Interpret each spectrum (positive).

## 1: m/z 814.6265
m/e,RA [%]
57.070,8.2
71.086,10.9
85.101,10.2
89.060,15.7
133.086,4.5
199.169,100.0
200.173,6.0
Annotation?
Small ions: 89.060 C4H9O2+, 85.101 C6H13+, 71.086 C5H11+, 57.070 C4H9+. Commonly read as 89.060 (polyethylene glycol unit), though other structures fit. RT = 543 s

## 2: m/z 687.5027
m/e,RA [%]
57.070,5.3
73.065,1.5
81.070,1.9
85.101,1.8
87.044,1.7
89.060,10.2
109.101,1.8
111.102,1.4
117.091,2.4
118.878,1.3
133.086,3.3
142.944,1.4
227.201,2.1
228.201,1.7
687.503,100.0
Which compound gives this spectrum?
Tentative composition C36H72NaO10+. Another ion of the same compound would help confirm this. (p = 0.50). RT = 551 s.
Peak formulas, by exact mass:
57.070 C4H9+
73.065 C4H9O+
81.070 C6H9+
85.101 C6H13+
87.044 C4H7O2+
109.101 C8H13+
117.091 C6H13O2+
227.201 C14H27O2+
687.503 C36H72NaO10+ (precursor)

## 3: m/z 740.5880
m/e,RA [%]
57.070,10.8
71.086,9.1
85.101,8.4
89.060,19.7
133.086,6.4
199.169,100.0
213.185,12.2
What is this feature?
Tentative formulas, best first: C39H82NO11+ (score 0.44, explains 89%). Small ions: 89.060 C4H9O2+, 85.101 C6H13+, 71.086 C5H11+, 57.070 C4H9+. Commonly read as 89.060 (polyethylene glycol unit), though other structures fit. RT = 561 s

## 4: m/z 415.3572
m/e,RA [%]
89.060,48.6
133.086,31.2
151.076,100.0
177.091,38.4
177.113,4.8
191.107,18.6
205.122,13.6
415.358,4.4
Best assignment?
Tentative composition C28H47O2+. (p = 0.74). RT = 570 s.
Peak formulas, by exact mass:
151.076 C9H11O2+
177.091 C11H13O2+
191.107 C12H15O2+
205.122 C13H17O2+
415.358 C28H47O2+ (precursor)
Possible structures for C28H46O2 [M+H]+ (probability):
CC(C)=CCCC(C)CCCC(C)CCCC1(C)CCc2c(C)c(O)cc(C)c2O1, p=20%
CC(=CCCC1(C)CCc2cc(O)c(C)c(C)c2O1)CCCC(C)CCCC(C)C, p=20%
not listed, p=60%

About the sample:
Sample origin: Homo sapiens
MS platform: Q Exactive
Study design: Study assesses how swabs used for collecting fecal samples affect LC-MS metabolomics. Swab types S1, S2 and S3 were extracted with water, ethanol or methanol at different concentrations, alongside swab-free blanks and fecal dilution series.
Sample: extract: 50% methanol; material: feces; method: C18 RP-UHPLC Q Exactive positive; swab type: S1
Dataset: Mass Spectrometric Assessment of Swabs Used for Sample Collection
